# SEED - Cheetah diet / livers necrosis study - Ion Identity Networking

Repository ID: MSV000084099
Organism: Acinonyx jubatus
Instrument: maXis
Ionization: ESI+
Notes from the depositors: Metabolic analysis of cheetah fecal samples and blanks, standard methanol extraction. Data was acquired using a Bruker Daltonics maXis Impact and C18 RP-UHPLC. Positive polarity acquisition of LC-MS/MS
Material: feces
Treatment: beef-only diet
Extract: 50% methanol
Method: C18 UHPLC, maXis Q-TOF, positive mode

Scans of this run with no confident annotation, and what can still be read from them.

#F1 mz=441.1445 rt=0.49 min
120.081:22[C8H10N+] 122.060:100[C7H8NO+] 127.087:24[C6H11N2O+] 128.054:41[C6H10NS+] 138.056:40[C7H8NO2+] 174.058:82[C7H12NO2S+] 179.082:89[C9H11N2O2+] 189.069:87[C7H13N2O2S+] 191.085:29[C7H15N2O2S+] 323.107:36[C15H19N2O4S+ (loss of C3H6N2O3)]
What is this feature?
C18H25N4O7S+; most likely C18H24N4O7S as [M+H]+. No structure assigned. Class: Carboxylic acids and derivatives.

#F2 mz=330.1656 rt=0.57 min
70.067:44 86.097:18[C5H12N+] 125.072:15[C6H9N2O+] 149.061:14[C9H9O2+ (loss of C5H15N3O4)] 155.045:27[C6H7N2O3+ (loss of C8H17NO3)] 185.093:38[C8H13N2O3+ (loss of C6H11NO3)] 201.122:12 215.139:100[C10H19N2O3+ (loss of C4H5NO3)] 216.142:16 225.125:25[C11H17N2O3+ (loss of C3H7NO3)]
Identity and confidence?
Ion formula probably C14H24N3O6+.
Ranked candidates for C14H23N3O6 [M+H]+: Asp-Pro-Val, CC(C)C(NC(=O)C1CCCN1C(=O)C(N)CC(=O)O)C(=O)O: 10%; CCCC(NC(=O)C1CCCN1C(=O)C(N)CC(=O)O)C(=O)O (in silico): 6%; Pro-Asp-Val, CC(C)C(NC(=O)C(CC(=O)O)NC(=O)C1CCCN1)C(=O)O: 5%; not listed: 79%

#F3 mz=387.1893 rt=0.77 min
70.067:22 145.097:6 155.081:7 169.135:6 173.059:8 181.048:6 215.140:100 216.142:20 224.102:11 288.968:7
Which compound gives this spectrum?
By mass alone: 169.135 C9H17N2O+, 145.097 C6H13N2O2+.
